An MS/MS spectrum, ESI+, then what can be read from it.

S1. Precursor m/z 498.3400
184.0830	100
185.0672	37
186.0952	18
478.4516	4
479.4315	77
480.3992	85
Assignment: Best ion formula, uncertain: C27H48NO7+. A better scan would help confirm this. Some main peaks are unassigned, so the spectrum may be mixed. Retention 437 s.

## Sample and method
Instrument: LTQ Velos ETD
Method: LC-MS/MS lipidomics positive mode
Run type: pooled QC
Study: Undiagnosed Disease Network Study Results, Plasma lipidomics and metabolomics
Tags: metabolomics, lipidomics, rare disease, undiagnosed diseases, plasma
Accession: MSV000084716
